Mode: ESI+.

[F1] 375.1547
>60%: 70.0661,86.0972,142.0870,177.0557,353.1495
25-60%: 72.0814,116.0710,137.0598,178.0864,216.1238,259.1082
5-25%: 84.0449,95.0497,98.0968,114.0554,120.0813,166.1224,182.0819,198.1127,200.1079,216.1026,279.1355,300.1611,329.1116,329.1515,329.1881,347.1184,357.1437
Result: Best ion formula, uncertain: C19H23N2O6+. tR 553 s.
Peak formulas, by exact mass: 329.1515 = C18H21N2O4+ (CH2O2 lost); 300.1611 = C18H22NO3+ (CHNO3 lost); 279.1355 = C14H19N2O4+ (C5H4O2 lost); 259.1082 = C14H15N2O3+; 216.1238 = C10H18NO4+; 216.1026 = C13H14NO2+; 200.1079 = C13H14NO+; 198.1127 = C10H16NO3+; 182.0819 = C9H12NO3+; 178.0864 = C10H12NO2+; 177.0557 = C10H9O3+; 166.1224 = C10H16NO+; 142.0870 = C7H12NO2+; 137.0598 = C8H9O2+; 120.0813 = C8H10N+; 116.0710 = C5H10NO2+; 114.0554 = C5H8NO2+; 98.0968 = C6H12N+; 95.0497 = C6H7O+; 86.0972 = C5H12N+; 84.0449 = C4H6NO+; 72.0814 = C4H10N+; 70.0661 = C4H8N+

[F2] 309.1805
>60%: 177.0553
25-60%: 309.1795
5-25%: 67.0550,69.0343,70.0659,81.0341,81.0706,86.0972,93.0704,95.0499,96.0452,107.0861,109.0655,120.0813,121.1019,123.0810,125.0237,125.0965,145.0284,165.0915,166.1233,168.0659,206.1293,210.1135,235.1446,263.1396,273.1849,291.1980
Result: Tentative formulas, best first: C16H25N2O4+ (score 0.56, explains 82%). If right, neutral C16H24N2O4, [M+H]+. Assuming C16H25N2O4+: peaks explained: 263.1396 C14H19N2O3+, 235.1446 C13H19N2O2+, 210.1135 C11H16NO3+, 177.0553 C10H9O3+, 168.0659 C8H10NO3+, 166.1233 C10H16NO+, 165.0915 C10H13O2+, 145.0284 C9H5O2+, 125.0965 C8H13O+, 125.0237 C6H5O3+, 123.0810 C8H11O+, 121.1019 C9H13+, 120.0813 C8H10N+, 109.0655 C7H9O+, 107.0861 C8H11+, 96.0452 C5H6NO+, 95.0499 C6H7O+, 93.0704 C7H9+, 86.0972 C5H12N+, 81.0706 C6H9+, 81.0341 C5H5O+, 70.0659 C4H8N+, 69.0343 C4H5O+, 67.0550 C5H7+. tR 555 s.

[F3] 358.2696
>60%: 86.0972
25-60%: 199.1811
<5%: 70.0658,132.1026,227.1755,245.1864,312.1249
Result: Likely formula C18H35N3O4 ([M+H]+, ion C18H36N3O4+). tR 554 s.
Possible structures for C18H35N3O4 [M+H]+ (probability): 15% Leu-leu-leu, CC(C)CC(N)C(=O)NC(CC(C)C)C(=O)NC(CC(C)C)C(=O)O; 4% Ile-Ile-Ile, CCC(C)C(N)C(=O)NC(C(=O)NC(C(=O)O)C(C)CC)C(C)CC; 81% something else
Peak formulas, by exact mass: 245.1864 = C12H25N2O3+; 199.1811 = C11H23N2O+; 86.0972 = C5H12N+; 70.0658 = C4H8N+

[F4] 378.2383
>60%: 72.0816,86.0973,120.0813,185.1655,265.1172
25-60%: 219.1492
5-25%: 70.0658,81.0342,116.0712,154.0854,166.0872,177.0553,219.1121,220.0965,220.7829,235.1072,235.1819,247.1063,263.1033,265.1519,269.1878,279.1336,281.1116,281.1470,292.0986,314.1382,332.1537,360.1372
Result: Tentatively Leu-Val-Phe, CC(C)CC(N)C(=O)NC(C(=O)NC(Cc1ccccc1)C(=O)O)C(C)C or a related isomer (C20H31N3O4, [M+H]+). Likely class: Polypeptides. tR 554 s.
Peak formulas, by exact mass: 269.1878 = C14H25N2O3+; 263.1033 = C13H15N2O4+; 235.1819 = C14H23N2O+; 219.1492 = C13H19N2O+; 185.1655 = C10H21N2O+; 177.0553 = C10H9O3+; 166.0872 = C9H12NO2+; 120.0813 = C8H10N+; 116.0712 = C5H10NO2+; 86.0973 = C5H12N+; 81.0342 = C5H5O+; 72.0816 = C4H10N+; 70.0658 = C4H8N+

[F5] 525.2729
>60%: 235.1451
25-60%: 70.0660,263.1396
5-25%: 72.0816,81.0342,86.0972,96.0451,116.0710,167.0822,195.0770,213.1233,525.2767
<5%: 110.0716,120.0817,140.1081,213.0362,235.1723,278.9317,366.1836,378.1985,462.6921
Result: Best ion formula, uncertain: C28H37N4O6+. tR 554 s.
Peak formulas, by exact mass: 525.2767 = precursor; 366.1836 = C21H24N3O3+; 263.1396 = C14H19N2O3+; 235.1451 = C13H19N2O2+; 195.0770 = C9H11N2O3+; 167.0822 = C8H11N2O2+; 116.0710 = C5H10NO2+; 96.0451 = C5H6NO+; 86.0972 = C5H12N+; 81.0342 = C5H5O+; 72.0816 = C4H10N+; 70.0660 = C4H8N+

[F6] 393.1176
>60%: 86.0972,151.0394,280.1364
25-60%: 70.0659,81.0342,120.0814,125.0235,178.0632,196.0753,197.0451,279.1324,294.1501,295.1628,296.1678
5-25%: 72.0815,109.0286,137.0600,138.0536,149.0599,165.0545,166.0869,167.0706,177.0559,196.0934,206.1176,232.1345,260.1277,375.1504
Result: Low-mass fragments fit 125.0235 C6H5O3+, 120.0814 C8H10N+, 109.0286 C6H5O2+, 86.0972 C5H12N+, 81.0342 C5H5O+, 72.0815 C4H10N+, 70.0659 C4H8N+. Often a marker: 120.0814 (phenylalanine immonium), 86.0972 (leucine or isoleucine immonium), 70.0659 (proline immonium); isomers are possible. tR 554 s.

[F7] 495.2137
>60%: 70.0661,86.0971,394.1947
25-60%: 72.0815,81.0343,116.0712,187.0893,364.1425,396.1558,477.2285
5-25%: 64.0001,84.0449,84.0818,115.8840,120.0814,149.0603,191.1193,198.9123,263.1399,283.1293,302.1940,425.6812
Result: Low-mass fragments fit 120.0814 C8H10N+, 116.0712 C5H10NO2+, 86.0971 C5H12N+, 84.0449 C4H6NO+, 81.0343 C5H5O+, 72.0815 C4H10N+. Often a marker: 120.0814 (phenylalanine immonium), 86.0971 (leucine or isoleucine immonium); isomers are possible. tR 554 s.

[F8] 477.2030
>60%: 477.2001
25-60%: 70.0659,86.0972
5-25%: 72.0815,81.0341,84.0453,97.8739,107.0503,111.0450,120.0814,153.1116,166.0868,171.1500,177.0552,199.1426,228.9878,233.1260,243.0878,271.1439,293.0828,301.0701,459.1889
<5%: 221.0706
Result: Low-mass fragments fit 171.1500 C9H19N2O+, 120.0814 C8H10N+, 111.0450 C6H7O2+, 86.0972 C5H12N+, 84.0453 C4H6NO+, 81.0341 C5H5O+, 72.0815 C4H10N+, 70.0659 C4H8N+. Often a marker: 120.0814 (phenylalanine immonium), 86.0972 (leucine or isoleucine immonium), 84.0453 (glutamate or glutamine fragment); isomers are possible. tR 554 s.

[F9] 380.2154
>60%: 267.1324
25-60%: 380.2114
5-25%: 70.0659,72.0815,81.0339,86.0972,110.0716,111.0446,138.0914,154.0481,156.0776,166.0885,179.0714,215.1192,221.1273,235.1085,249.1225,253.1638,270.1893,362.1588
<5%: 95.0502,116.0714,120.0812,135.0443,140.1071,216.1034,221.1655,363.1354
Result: Low-mass fragments fit 156.0776 C6H10N3O2+, 111.0446 C6H7O2+, 110.0716 C5H8N3+, 86.0972 C5H12N+, 81.0339 C5H5O+, 72.0815 C4H10N+, 70.0659 C4H8N+. tR 555 s.

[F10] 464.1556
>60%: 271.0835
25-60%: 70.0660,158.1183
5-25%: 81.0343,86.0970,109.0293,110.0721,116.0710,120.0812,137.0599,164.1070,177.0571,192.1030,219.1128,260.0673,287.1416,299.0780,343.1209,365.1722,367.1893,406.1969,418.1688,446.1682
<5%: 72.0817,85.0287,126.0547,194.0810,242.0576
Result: Low-mass fragments fit 158.1183 C8H16NO2+, 120.0812 C8H10N+, 116.0710 C5H10NO2+, 110.0721 C5H8N3+, 109.0293 C6H5O2+, 86.0970 C5H12N+, 81.0343 C5H5O+, 70.0660 C4H8N+. Often a marker: 86.0970 (leucine or isoleucine immonium), 70.0660 (proline immonium); isomers are possible. Tentative formulas, best first: C23H22N5O6+ (score 0.15, explains 82%). tR 554 s.

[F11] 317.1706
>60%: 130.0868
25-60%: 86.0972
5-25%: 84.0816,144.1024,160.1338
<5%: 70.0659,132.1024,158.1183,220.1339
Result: Likely formula C14H24N2O6 ([M+H]+, ion C14H25N2O6+). tR 554 s.
Possible structures for C14H24N2O6 [M+H]+ (probability): 6% CC(C)CC(NC(=O)C(=O)NC(CC(C)C)C(=O)O)C(=O)O; 4% CCC(C)C(NC(=O)C(=O)NC(C(=O)O)C(C)CC)C(=O)O; 90% something else
Peak formulas, by exact mass: 220.1339 = C13H18NO2+ (CH7NO4 lost); 160.1338 = C8H18NO2+; 144.1024 = C7H14NO2+; 130.0868 = C6H12NO2+; 86.0972 = C5H12N+; 84.0816 = C5H10N+; 70.0659 = C4H8N+

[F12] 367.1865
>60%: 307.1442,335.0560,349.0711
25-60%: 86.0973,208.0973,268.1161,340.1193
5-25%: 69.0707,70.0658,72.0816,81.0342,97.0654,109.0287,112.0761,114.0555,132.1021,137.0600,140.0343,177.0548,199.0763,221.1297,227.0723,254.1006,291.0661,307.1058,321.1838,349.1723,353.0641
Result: Losses from the precursor: CH2O2 to 321.1838, C6H10O4 to 221.1297. Low-mass fragments fit 140.0343 C6H6NO3+, 132.1021 C6H14NO2+, 114.0555 C5H8NO2+, 112.0761 C6H10NO+, 109.0287 C6H5O2+, 97.0654 C6H9O+, 86.0973 C5H12N+, 81.0342 C5H5O+, 72.0816 C4H10N+, 70.0658 C4H8N+, 69.0707 C5H9+. Often a marker: 86.0973 (leucine or isoleucine immonium), 70.0658 (proline immonium); isomers are possible. tR 555 s.

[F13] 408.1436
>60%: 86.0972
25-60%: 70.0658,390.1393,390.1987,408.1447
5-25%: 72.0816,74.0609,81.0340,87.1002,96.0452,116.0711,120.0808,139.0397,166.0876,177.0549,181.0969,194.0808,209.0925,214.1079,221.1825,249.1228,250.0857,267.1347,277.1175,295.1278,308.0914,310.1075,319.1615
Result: Low-mass fragments fit 166.0876 C9H12NO2+, 139.0397 C7H7O3+, 120.0808 C8H10N+, 116.0711 C5H10NO2+, 96.0452 C5H6NO+, 86.0972 C5H12N+, 81.0340 C5H5O+, 74.0609 C3H8NO+, 72.0816 C4H10N+, 70.0658 C4H8N+. Often a marker: 86.0972 (leucine or isoleucine immonium), 70.0658 (proline immonium); isomers are possible. tR 554 s.

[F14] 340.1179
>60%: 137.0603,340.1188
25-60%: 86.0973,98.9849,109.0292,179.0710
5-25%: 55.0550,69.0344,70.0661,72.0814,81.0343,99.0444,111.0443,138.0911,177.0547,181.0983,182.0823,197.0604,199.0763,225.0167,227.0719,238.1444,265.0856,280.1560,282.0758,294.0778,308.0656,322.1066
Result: Best ion formula, uncertain: C19H18NO5+. tR 555 s.
Peak formulas, by exact mass: 340.1188 = precursor; 294.0778 = C17H12NO4+ (C2H6O lost); 227.0719 = C14H11O3+; 199.0763 = C13H11O2+; 197.0604 = C13H9O2+; 182.0823 = C9H12NO3+; 179.0710 = C10H11O3+; 177.0547 = C10H9O3+; 138.0911 = C8H12NO+; 137.0603 = C8H9O2+; 111.0443 = C6H7O2+; 109.0292 = C6H5O2+; 99.0444 = C5H7O2+; 81.0343 = C5H5O+; 72.0814 = C4H10N+; 70.0661 = C4H8N+; 69.0344 = C4H5O+; 55.0550 = C4H7+

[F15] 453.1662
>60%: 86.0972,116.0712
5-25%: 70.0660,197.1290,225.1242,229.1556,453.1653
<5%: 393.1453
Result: Low-mass fragments fit 116.0712 C5H10NO2+, 86.0972 C5H12N+, 70.0660 C4H8N+. Often a marker: 86.0972 (leucine or isoleucine immonium), 70.0660 (proline immonium); isomers are possible. Tentative formulas, best first: C24H25N2O7+ (score 0.23, explains 93%); C19H30N2NaO7S+ (score 0.18, explains 91%). tR 554 s.

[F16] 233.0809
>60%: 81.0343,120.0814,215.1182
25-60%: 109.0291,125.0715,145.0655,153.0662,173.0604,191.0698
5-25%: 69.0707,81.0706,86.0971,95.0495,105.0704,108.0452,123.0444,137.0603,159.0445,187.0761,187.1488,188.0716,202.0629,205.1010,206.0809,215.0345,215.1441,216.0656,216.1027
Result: Losses from the precursor: CH2O2 to 187.0761, C2H4O2 to 173.0604. Low-mass fragments fit 153.0662 C7H9N2O2+, 125.0715 C6H9N2O+, 123.0444 C7H7O2+, 109.0291 C6H5O2+, 108.0452 C6H6NO+, 105.0704 C8H9+, 95.0495 C6H7O+, 86.0971 C5H12N+, 81.0706 C6H9+, 81.0343 C5H5O+, 69.0707 C5H9+. Often a marker: 86.0971 (leucine or isoleucine immonium); isomers are possible. tR 555 s.

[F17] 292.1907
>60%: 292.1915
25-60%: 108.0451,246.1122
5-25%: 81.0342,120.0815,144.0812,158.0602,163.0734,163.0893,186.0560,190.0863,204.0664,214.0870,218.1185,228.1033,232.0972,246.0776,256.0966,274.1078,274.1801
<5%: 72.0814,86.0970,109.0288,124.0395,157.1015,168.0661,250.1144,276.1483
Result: Best ion formula, uncertain: C17H26NO3+. tR 554 s.

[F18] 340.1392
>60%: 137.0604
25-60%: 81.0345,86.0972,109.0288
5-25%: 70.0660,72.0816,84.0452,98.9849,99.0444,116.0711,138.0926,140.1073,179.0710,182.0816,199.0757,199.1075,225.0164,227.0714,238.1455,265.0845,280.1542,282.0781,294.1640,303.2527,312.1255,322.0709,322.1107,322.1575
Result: Best ion formula, uncertain: C16H22NO7+. This ion alone may not settle the call. tR 555 s.
Peak formulas, by exact mass: 238.1455 = C13H20NO3+; 227.0714 = C14H11O3+; 199.0757 = C13H11O2+; 182.0816 = C9H12NO3+; 179.0710 = C10H11O3+; 140.1073 = C8H14NO+; 138.0926 = C8H12NO+; 137.0604 = C8H9O2+; 116.0711 = C5H10NO2+; 109.0288 = C6H5O2+; 99.0444 = C5H7O2+; 86.0972 = C5H12N+; 84.0452 = C4H6NO+; 81.0345 = C5H5O+; 72.0816 = C4H10N+; 70.0660 = C4H8N+

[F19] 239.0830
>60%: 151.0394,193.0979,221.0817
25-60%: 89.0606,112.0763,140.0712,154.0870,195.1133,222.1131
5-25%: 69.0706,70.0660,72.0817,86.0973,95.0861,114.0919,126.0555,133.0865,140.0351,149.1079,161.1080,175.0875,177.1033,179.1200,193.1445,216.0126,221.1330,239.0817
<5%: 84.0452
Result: Low-mass fragments fit 161.1080 C10H13N2+, 95.0861 C7H11+, 86.0973 C5H12N+, 72.0817 C4H10N+, 70.0660 C4H8N+, 69.0706 C5H9+. tR 555 s.

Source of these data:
Source given for the study: cereal vinegar sediment (food)
MS platform: Q Exactive HF-X
Study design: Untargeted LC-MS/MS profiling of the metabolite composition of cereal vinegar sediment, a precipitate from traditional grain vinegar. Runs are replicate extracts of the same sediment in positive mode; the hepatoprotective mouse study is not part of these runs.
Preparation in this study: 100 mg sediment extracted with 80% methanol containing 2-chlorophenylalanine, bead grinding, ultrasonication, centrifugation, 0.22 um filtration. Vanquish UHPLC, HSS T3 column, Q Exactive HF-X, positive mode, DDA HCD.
Sample: extract: 80% methanol; method: positive mode, HSS T3, Q Exactive HF-X; material: cereal vinegar sediment
Dataset: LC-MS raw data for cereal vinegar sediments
Keywords: cereal vinegar sediment, LC-MS
